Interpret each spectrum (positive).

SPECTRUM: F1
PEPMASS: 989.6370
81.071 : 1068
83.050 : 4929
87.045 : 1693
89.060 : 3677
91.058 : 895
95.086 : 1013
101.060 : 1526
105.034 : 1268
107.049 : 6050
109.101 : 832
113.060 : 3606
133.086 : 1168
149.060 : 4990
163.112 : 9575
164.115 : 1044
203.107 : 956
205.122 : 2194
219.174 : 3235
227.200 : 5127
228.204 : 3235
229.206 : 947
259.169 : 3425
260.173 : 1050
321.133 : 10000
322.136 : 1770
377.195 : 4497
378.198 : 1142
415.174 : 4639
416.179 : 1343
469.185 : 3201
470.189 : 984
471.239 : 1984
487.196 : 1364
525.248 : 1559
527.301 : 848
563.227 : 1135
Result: Small ions: 89.060 C4H9O2+, 87.045 C4H7O2+, 81.071 C6H9+. Commonly read as 89.060 (polyethylene glycol unit), though other structures fit. No formula scored well. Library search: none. RT = 2805 s

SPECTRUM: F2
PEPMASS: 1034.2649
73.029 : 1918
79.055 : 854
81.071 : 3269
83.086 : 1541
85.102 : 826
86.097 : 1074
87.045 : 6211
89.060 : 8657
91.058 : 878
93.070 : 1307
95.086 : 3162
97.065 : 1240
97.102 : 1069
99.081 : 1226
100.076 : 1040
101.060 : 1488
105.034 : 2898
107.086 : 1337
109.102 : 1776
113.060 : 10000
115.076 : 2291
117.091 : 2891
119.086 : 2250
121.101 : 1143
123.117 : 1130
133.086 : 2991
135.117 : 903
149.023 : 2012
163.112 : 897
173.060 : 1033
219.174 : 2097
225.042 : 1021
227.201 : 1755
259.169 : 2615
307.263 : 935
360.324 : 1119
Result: Small ions: 97.102 C7H13+, 89.060 C4H9O2+, 87.045 C4H7O2+, 86.097 C5H12N+, 85.102 C6H13+, 83.086 C6H11+, 81.071 C6H9+, 73.029 C3H5O2+. Commonly read as 89.060 (polyethylene glycol unit), though other structures fit. No formula scored well. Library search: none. RT = 2808 s

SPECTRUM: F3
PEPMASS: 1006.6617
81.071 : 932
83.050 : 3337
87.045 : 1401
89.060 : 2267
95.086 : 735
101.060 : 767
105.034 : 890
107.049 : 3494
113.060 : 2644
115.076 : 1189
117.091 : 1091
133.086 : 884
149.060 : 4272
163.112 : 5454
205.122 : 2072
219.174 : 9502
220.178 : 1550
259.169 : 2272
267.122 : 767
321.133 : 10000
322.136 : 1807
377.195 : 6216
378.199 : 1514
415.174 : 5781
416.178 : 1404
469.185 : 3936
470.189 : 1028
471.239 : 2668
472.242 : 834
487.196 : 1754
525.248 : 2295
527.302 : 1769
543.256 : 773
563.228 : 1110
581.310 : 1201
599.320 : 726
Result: Small ions: 89.060 C4H9O2+, 87.045 C4H7O2+, 81.071 C6H9+. Commonly read as 89.060 (polyethylene glycol unit), though other structures fit. No formula scored well. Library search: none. RT = 2808 s

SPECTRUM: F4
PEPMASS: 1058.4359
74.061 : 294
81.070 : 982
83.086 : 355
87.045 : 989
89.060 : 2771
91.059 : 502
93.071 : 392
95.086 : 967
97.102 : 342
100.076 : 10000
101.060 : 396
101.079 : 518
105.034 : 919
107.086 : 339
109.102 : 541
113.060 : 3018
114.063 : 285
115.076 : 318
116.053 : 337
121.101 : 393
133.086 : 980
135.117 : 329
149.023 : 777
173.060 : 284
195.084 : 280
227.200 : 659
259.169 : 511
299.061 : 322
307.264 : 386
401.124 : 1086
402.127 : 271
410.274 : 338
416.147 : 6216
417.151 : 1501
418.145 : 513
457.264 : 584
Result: Small ions: 89.060 C4H9O2+, 87.045 C4H7O2+. Commonly read as 89.060 (polyethylene glycol unit), though other structures fit. No formula scored well. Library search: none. RT = 2809 s

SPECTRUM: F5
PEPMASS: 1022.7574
71.086 : 1073 [C5H11+]
73.029 : 1719 [C3H5O2+]
81.070 : 3293 [C6H9+]
83.050 : 1056 [C5H7O+]
83.086 : 1608 [C6H11+]
87.045 : 5542 [C4H7O2+]
88.022 : 1760
89.060 : 9409 [C4H9O2+]
91.058 : 1466
95.086 : 2820 [C7H11+]
97.065 : 1227 [C6H9O+]
97.102 : 1002 [C7H13+]
99.081 : 2386 [C6H11O+]
100.076 : 1404
101.060 : 1533 [C5H9O2+]
105.034 : 3286 [C7H5O+]
107.086 : 1020 [C8H11+]
109.102 : 1670 [C8H13+]
113.060 : 10000 [C6H9O2+]
115.076 : 3057 [C6H11O2+]
116.053 : 3755
117.091 : 3904 [C6H13O2+]
121.101 : 1431 [C9H13+]
123.117 : 1042 [C9H15+]
133.086 : 3157
148.025 : 1179
149.023 : 3103
149.060 : 1046 [C9H9O2+]
163.112 : 1351 [C11H15O+]
203.106 : 2219 [C13H15O2+]
219.174 : 4050 [C15H23O+]
225.042 : 1376 [C10H9O6+]
237.112 : 1465 [C13H17O4+]
239.109 : 998 [C16H15O2+]
259.169 : 7549 [C17H23O2+]
260.172 : 1328
Result: Best ion formula, uncertain: C51H108NO18+. This spectrum alone may not be enough to confirm it. Estimated probability 0.58. RT = 2814 s

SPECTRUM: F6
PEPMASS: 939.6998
67.055 : 175
69.071 : 189
71.086 : 290
73.029 : 186
81.070 : 265
83.086 : 207
85.102 : 203
87.045 : 306
89.060 : 464 [C4H9O2+]
95.086 : 485 [C7H11+]
97.102 : 122
99.081 : 102
105.034 : 104
109.101 : 250
113.060 : 301
115.076 : 151
117.091 : 226
133.086 : 168
227.200 : 10000 [C14H27O2+]
228.204 : 1606
239.106 : 763 [C16H15O2+]
255.231 : 9790 [C16H31O2+]
256.235 : 1686
257.238 : 102
Result: Best ion formula, uncertain: C50H99O15+. This ion alone may not settle the call. Estimated probability 0.86. RT = 2817 s

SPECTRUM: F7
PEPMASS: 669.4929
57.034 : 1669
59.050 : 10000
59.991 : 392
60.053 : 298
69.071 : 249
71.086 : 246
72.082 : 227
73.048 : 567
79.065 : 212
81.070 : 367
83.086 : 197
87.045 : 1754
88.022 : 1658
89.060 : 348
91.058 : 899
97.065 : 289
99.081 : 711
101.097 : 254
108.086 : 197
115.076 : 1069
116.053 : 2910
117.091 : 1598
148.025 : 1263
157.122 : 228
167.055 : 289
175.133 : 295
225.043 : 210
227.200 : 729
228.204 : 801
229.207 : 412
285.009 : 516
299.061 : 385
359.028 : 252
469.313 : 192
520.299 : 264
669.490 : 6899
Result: Small ions: 87.045 C4H7O2+, 59.050 C3H7O+, 57.034 C3H5O+. No formula scored well. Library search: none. RT = 2817 s

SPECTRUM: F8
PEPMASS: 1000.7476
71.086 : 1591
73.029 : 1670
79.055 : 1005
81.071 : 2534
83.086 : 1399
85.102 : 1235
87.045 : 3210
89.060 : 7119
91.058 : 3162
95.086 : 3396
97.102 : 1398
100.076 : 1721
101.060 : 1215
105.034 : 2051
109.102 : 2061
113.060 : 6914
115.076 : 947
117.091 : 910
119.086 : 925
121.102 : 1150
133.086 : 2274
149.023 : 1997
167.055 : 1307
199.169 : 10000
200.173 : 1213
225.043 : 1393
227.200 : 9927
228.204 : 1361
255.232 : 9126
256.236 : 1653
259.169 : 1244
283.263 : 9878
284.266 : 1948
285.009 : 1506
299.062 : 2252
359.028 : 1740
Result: Small ions: 97.102 C7H13+, 89.060 C4H9O2+, 87.045 C4H7O2+, 85.102 C6H13+, 83.086 C6H11+, 81.071 C6H9+, 79.055 C6H7+, 73.029 C3H5O2+, 71.086 C5H11+. Commonly read as 89.060 (polyethylene glycol unit), though other structures fit. No formula scored well. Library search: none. RT = 2825 s

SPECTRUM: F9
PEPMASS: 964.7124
67.055 : 1234 [C5H7+]
69.071 : 1443 [C5H9+]
71.086 : 1329 [C5H11+]
73.029 : 1188 [C3H5O2+]
79.055 : 818 [C6H7+]
81.071 : 2625 [C6H9+]
83.086 : 1002 [C6H11+]
87.045 : 3936 [C4H7O2+]
89.060 : 7227 [C4H9O2+]
91.059 : 1910
93.071 : 844 [C7H9+]
95.086 : 2573 [C7H11+]
97.065 : 1399 [C6H9O+]
97.102 : 1030 [C7H13+]
99.081 : 2252 [C6H11O+]
100.076 : 892
101.060 : 1184 [C5H9O2+]
105.034 : 2399 [C7H5O+]
107.086 : 844 [C8H11+]
109.101 : 1541 [C8H13+]
113.060 : 7178 [C6H9O2+]
115.076 : 2280 [C6H11O2+]
117.091 : 2959 [C6H13O2+]
119.086 : 10000 [C9H11+]
120.089 : 1223
121.101 : 983 [C9H13+]
123.117 : 1039 [C9H15+]
133.086 : 2396
149.023 : 1307
167.055 : 970 [C5H11O6+]
173.132 : 860 [C13H17+]
219.174 : 1180 [C15H23O+]
225.043 : 1221
259.169 : 3433 [C17H23O2+]
299.062 : 1050
962.680 : 1025
Result: Best ion formula, uncertain: C48H102NO17+. This spectrum alone may not be enough to confirm it. Estimated probability 0.62. RT = 2828 s.
Chance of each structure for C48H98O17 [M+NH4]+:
CCCCCCCCCCOCC(C)OCC(C)OCC(C)OCC(C)OCC(C)OCC(C)OCCOCCOCCOCCOCCOCCOCCOCCOCCOCCO (in silico) (0.10)
none of these (0.90)

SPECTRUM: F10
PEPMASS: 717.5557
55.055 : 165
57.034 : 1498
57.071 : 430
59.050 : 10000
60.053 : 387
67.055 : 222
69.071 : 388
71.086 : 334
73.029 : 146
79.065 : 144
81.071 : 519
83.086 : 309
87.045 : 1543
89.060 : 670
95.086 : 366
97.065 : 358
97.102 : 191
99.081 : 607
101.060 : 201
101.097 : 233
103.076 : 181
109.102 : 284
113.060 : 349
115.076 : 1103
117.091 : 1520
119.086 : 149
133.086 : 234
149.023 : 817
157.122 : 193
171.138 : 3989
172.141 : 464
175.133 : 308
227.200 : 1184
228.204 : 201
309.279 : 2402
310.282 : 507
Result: Small ions: 89.060 C4H9O2+, 87.045 C4H7O2+, 81.071 C6H9+, 59.050 C3H7O+, 57.034 C3H5O+. No formula scored well. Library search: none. RT = 2828 s

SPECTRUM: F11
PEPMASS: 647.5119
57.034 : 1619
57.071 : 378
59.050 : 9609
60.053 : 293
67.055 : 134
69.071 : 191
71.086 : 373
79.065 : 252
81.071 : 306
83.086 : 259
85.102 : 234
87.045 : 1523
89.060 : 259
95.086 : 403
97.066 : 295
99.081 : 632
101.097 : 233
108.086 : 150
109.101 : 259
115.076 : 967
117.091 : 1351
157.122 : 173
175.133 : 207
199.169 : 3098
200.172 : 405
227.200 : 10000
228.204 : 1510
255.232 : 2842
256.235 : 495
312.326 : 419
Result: Small ions: 87.045 C4H7O2+, 59.050 C3H7O+, 57.034 C3H5O+. Candidate ion formulas, none certain: C36H71O9+, score 0.46; C35H72N2O6P+, score 0.13. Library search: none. RT = 2828 s

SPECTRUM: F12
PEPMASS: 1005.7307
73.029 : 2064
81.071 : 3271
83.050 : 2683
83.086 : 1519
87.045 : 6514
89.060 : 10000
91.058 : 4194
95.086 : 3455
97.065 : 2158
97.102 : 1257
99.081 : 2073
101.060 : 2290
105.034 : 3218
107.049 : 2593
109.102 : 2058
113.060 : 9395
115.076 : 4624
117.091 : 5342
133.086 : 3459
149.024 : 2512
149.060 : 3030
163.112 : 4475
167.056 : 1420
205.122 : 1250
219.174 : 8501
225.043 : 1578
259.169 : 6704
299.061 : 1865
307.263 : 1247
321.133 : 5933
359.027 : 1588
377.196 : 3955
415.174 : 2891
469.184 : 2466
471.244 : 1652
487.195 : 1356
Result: Small ions: 97.102 C7H13+, 89.060 C4H9O2+, 87.045 C4H7O2+, 83.086 C6H11+, 81.071 C6H9+, 73.029 C3H5O2+. Commonly read as 89.060 (polyethylene glycol unit), though other structures fit. No formula scored well. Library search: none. RT = 2829 s

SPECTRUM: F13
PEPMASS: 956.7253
67.055 : 257
69.071 : 220
71.086 : 425 [C5H11+]
73.029 : 238
81.071 : 430 [C6H9+]
83.086 : 252
85.102 : 281
87.045 : 569 [C4H7O2+]
89.060 : 986 [C4H9O2+]
91.059 : 160
95.086 : 595 [C7H11+]
97.065 : 142
97.102 : 196
99.081 : 218
105.034 : 220
109.102 : 410 [C8H13+]
113.060 : 685 [C6H9O2+]
115.076 : 298
117.091 : 424 [C6H13O2+]
123.117 : 139
133.086 : 318
135.117 : 138
139.021 : 138
149.023 : 135
193.068 : 162
195.084 : 739
199.169 : 437 [C12H23O2+]
227.200 : 10000 [C14H27O2+]
228.204 : 1519
239.108 : 171
255.232 : 9702 [C16H31O2+]
256.235 : 1638
283.263 : 380
375.144 : 141
389.160 : 464 [C21H25O7+]
390.167 : 502 [C13H28NO12+]
Result: C50H102NO15+; most likely C50H98O15 as [M+NH4]+. No structure assigned. Likely class: Glycerolipids. Estimated probability 0.88. RT = 2829 s.
Chance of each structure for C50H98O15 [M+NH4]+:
CCCCCCCCCCCCCC(=O)OCCOCCOCCOCCOCCOCCOCCOCCOCCOCCOCCOCCOC(=O)CCCCCCCCCCC (in silico) (0.22)
none of these (0.78)

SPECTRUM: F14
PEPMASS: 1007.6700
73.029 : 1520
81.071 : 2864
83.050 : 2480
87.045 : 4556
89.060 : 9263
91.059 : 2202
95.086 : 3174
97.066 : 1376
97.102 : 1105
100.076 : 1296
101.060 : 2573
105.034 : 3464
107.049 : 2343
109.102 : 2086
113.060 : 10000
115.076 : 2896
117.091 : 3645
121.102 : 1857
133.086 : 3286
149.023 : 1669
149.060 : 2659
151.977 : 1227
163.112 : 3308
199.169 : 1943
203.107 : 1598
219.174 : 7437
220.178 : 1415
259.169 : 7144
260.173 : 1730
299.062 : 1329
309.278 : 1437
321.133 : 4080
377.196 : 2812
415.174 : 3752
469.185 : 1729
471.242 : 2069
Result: Small ions: 97.102 C7H13+, 89.060 C4H9O2+, 87.045 C4H7O2+, 81.071 C6H9+, 73.029 C3H5O2+. Commonly read as 89.060 (polyethylene glycol unit), though other structures fit. No formula scored well. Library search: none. RT = 2831 s

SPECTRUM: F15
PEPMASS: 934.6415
67.055 : 482 [C5H7+]
69.071 : 583 [C5H9+]
81.070 : 829 [C6H9+]
83.050 : 2485 [C5H7O+]
87.045 : 1669 [C4H7O2+]
89.060 : 2220
95.086 : 756 [C7H11+]
99.081 : 492 [C6H11O+]
101.060 : 666 [C5H9O2+]
105.034 : 683 [C7H5O+]
107.050 : 1415 [C7H7O+ hydroxybenzyl]
109.102 : 514 [C8H13+]
113.060 : 2180 [C6H9O2+]
115.076 : 655 [C6H11O2+]
117.091 : 984 [C6H13O2+]
119.086 : 1028 [C9H11+]
133.086 : 838
149.023 : 489
149.060 : 1759 [C9H9O2+]
163.112 : 3474 [C11H15O+]
205.123 : 886 [C13H17O2+]
219.174 : 5562 [C15H23O+]
220.178 : 886
259.169 : 1421 [C17H23O2+]
267.122 : 703 [C14H19O5+]
365.197 : 567 [C20H29O6+]
415.175 : 10000
416.178 : 2186
471.238 : 6172
472.241 : 1866
527.300 : 4768 [C31H43O7+]
528.304 : 1626
563.227 : 1492
564.232 : 616
619.290 : 824
675.352 : 573
Result: [M+NH4]+ of C56H84O10, probably CC(C)(C)c1cc(CCC(=O)OCC(CO)(COC(=O)CCc2cc(C(C)(C)C)c(O)c(C(C)(C)C)c2)COC(=O)CCc2cc(C(C)(C)C)c(O)c(C(C)(C)C)c2)cc(C(C)(C)C)c1O. Estimated probability 0.71. RT = 2832 s.
Chance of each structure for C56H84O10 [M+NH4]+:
CC(C)(C)c1cc(CCC(=O)OCC(CO)(COC(=O)CCc2cc(C(C)(C)C)c(O)c(C(C)(C)C)c2)COC(=O)CCc2cc(C(C)(C)C)c(O)c(C(C)(C)C)c2)cc(C(C)(C)C)c1O (0.71)
none of these (0.29)

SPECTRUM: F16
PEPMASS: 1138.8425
81.071 : 2252 [C6H9+]
83.086 : 1626 [C6H11+]
85.102 : 817 [C6H13+]
86.097 : 984
87.045 : 3181 [C4H7O2+]
89.060 : 7451 [C4H9O2+]
91.058 : 1129
92.037 : 733
95.086 : 2476 [C7H11+]
97.065 : 859 [C6H9O+]
97.102 : 905 [C7H13+]
99.081 : 1178 [C6H11O+]
100.076 : 768
101.060 : 1211 [C5H9O2+]
105.034 : 2542 [C7H5O+]
109.102 : 1373 [C8H13+]
113.060 : 10000 [C6H9O2+]
115.076 : 1683 [C6H11O2+]
117.091 : 1653 [C6H13O2+]
119.086 : 906 [C9H11+]
120.081 : 784
121.101 : 1025 [C9H13+]
123.117 : 864 [C9H15+]
133.086 : 2499
149.023 : 3904
167.055 : 819 [C5H11O6+]
173.060 : 1023
212.103 : 1205
219.174 : 4363 [C15H23O+]
225.042 : 1196 [C10H9O6+]
227.199 : 740 [C14H27O2+]
259.170 : 2123 [C17H23O2+]
299.062 : 1482
328.285 : 895 [C19H38NO3+]
413.265 : 1295
447.149 : 809
Result: Best ion formula, uncertain: C57H120NO20+. This spectrum alone may not be enough to confirm it. Estimated probability 0.59. RT = 2834 s.
Chance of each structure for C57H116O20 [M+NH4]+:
CC(O)COC(C)COC(C)COC(C)COC(C)COC(C)COC(C)COC(C)COC(C)COC(C)COC(C)COC(C)COC(C)COC(C)COC(C)COC(C)COC(C)COC(C)COC(C)CO (0.30)
none of these (0.70)

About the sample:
Species: Theonella swinhoei
Mass spectrometer: Q Exactive
Strain: yellow chemotype
Title: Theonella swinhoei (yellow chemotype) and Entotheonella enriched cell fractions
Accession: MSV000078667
